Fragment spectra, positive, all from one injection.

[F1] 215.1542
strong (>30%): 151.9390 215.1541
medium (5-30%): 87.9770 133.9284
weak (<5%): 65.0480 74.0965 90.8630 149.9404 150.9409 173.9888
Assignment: Reads as inorganic or metal-containing ion. Estimated probability 0.80. Elutes at 7.9 min.

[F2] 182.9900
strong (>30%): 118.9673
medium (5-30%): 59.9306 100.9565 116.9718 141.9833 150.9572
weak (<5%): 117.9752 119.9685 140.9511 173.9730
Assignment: Reads as inorganic or metal-containing ion. Estimated probability 0.80. Elutes at 8.3 min.

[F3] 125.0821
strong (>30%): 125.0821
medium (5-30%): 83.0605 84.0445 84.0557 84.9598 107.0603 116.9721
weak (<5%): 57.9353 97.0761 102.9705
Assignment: Fragments: 84.0557 C3H6N3+, 83.0605 C4H7N2+. Best ion formula, uncertain: C5H9N4+. Elutes at 7.9 min.

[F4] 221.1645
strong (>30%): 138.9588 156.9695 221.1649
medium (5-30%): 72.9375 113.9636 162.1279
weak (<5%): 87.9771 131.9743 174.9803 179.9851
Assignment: Reads as inorganic or metal-containing ion. Estimated probability 0.80. Elutes at 8.4 min.

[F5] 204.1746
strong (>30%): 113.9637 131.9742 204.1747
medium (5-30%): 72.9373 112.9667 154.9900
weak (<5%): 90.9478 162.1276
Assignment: Best ion formula, uncertain: C14H22N+. Another ion of the same compound would help confirm this. Much of the strong signal is not assigned to this ion. Elutes at 8.1 min.

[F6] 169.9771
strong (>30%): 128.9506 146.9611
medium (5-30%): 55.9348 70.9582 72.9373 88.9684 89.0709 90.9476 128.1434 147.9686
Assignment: Reads as inorganic or metal-containing ion. Estimated probability 0.80. Elutes at 8.5 min.

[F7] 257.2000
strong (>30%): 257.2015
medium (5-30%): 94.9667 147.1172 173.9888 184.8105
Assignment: Best ion formula, uncertain: C17H25N2+. A better scan would help confirm this. Elutes at 7.9 min.

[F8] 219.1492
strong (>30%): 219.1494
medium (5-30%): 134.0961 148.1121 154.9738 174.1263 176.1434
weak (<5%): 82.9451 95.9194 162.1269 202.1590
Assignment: The ion is C13H19N2O+. A better scan would help confirm this. Elutes at 8.5 min.

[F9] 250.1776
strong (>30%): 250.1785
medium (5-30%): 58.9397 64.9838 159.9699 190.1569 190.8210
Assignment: Best ion formula, uncertain: C13H25NNaO2+. Another ion of the same compound would help confirm this. Elutes at 8.1 min.

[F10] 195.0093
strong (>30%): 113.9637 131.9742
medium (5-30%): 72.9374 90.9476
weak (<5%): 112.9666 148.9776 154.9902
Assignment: Reads as inorganic or metal-containing ion. Estimated probability 0.80. Elutes at 8.0 min.

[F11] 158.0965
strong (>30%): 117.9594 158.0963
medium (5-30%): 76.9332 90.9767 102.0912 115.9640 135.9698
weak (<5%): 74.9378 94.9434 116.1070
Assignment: Reads as inorganic or metal-containing ion. Estimated probability 0.80. Elutes at 8.1 min.

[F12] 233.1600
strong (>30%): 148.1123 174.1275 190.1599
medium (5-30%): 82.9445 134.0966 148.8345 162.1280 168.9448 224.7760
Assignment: No confident match or formula. Elutes at 7.8 min.

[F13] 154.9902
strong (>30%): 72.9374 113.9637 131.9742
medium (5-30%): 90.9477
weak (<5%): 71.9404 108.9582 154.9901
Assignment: Reads as inorganic or metal-containing ion. Estimated probability 0.80. Elutes at 7.9 min.

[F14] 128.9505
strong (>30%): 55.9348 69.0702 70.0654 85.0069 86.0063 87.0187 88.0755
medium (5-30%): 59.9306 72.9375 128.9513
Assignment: Reads as inorganic or metal-containing ion. A better scan would help confirm this. Estimated probability 0.78. Elutes at 8.4 min.

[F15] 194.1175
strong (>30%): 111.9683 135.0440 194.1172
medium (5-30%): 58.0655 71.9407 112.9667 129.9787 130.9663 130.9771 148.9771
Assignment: Fragments: 135.0440 C8H7O2+, 58.0655 C3H8N+. Ion C11H16NO2+, likely [M]+ of C11H16NO2; structure open. Elutes at 8.0 min.

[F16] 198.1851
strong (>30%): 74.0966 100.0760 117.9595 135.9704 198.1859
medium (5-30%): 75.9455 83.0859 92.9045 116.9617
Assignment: Fragments: 100.0760 C5H10NO+, 74.0966 C4H12N+. Ion C12H24NO+, likely [M+H]+ of C12H23NO; structure open. Estimated probability 0.72. Elutes at 8.0 min.

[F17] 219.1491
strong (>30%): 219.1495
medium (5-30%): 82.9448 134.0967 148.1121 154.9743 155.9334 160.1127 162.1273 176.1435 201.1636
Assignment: Ion C13H19N2O+, likely [M+H]+ of C13H18N2O; structure open. Estimated probability 0.83. Elutes at 8.0 min.

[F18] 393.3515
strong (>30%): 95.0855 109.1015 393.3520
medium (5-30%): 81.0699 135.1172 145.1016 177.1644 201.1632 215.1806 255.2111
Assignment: Best ion formula, uncertain: C29H45+. Estimated probability 0.88. Elutes at 7.9 min.

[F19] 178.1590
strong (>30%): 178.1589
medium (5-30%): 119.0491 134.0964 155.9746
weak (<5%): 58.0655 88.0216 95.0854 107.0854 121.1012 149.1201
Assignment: Ion C12H20N+, likely [M+H]+ of C12H19N; structure open. Estimated probability 0.74. Elutes at 7.9 min.
Structure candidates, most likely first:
  triethyl(phenyl)azanium, CC[N+](CC)(CC)c1ccccc1 as [M]+ (10%)
  9,10-dimethyl-2-azaspiro[5.5]undeca-1,9-diene, CC1=C(C)CC2(C=NCCC2)CC1 as [M+H]+ (5%)
  N-(3-ethyl-6-methylcyclohexa-1,5-dien-1-yl)propan-1-imine, CCC=NC1=CC(CC)CC=C1C as [M+H]+ (4%)
  other (81%)

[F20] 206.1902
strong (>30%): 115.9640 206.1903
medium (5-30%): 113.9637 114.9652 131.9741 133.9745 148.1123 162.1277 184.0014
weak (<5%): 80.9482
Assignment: Best ion formula, uncertain: C14H24N+. Another ion of the same compound would help confirm this. Much of the strong signal is not assigned to this ion. Elutes at 7.8 min.

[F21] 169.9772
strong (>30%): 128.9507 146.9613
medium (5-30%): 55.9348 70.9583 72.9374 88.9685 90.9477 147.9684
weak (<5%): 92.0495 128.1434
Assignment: Reads as inorganic or metal-containing ion. Estimated probability 0.80. Elutes at 7.8 min.

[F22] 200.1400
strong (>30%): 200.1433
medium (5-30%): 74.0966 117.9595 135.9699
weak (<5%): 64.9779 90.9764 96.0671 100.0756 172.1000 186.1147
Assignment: By mass alone: 100.0756 C5H10NO+, 74.0966 C4H12N+. Elutes at 7.7 min.

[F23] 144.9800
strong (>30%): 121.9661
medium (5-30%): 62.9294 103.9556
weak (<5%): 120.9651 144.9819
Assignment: Reads as inorganic or metal-containing ion. A better scan would help confirm this. Estimated probability 0.78. Elutes at 7.9 min.

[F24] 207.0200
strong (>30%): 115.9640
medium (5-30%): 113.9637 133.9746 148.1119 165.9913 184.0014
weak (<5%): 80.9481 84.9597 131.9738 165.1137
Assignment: Reads as inorganic or metal-containing ion. A better scan would help confirm this. Estimated probability 0.78. Elutes at 8.2 min.

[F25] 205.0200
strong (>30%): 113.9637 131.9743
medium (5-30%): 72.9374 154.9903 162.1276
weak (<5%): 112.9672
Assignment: Reads as inorganic or metal-containing ion. Estimated probability 0.80. Elutes at 7.6 min.

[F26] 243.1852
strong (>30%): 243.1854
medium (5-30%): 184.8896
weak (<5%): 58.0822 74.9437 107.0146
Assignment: Best ion formula, uncertain: C16H23N2+. Another ion of the same compound would help confirm this. Elutes at 8.3 min.

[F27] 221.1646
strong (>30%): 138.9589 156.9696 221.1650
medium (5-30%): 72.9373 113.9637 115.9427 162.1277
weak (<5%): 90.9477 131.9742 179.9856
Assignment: Reads as inorganic or metal-containing ion. Estimated probability 0.80. Elutes at 7.6 min.

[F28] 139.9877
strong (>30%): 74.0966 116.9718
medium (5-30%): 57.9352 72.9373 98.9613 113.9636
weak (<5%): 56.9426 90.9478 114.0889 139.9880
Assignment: Reads as inorganic or metal-containing ion. A better scan would help confirm this. Estimated probability 0.78. Elutes at 8.4 min.

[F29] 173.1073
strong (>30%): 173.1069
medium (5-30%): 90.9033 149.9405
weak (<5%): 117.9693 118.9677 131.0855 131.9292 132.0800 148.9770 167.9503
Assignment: Reads as inorganic or metal-containing ion. Estimated probability 0.80. Elutes at 8.0 min.

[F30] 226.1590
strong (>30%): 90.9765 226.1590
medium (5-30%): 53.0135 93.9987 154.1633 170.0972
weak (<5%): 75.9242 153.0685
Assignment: Mass differences fit C4H8 to 170.0972. Elutes at 7.8 min.

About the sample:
Source: Rattus
Instrument: Q Exactive
Preparation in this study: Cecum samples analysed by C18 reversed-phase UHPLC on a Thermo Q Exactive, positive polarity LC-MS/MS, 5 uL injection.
Material: cecum
Method: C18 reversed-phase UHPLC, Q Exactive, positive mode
Title: SEED - Rat Cecum
Repository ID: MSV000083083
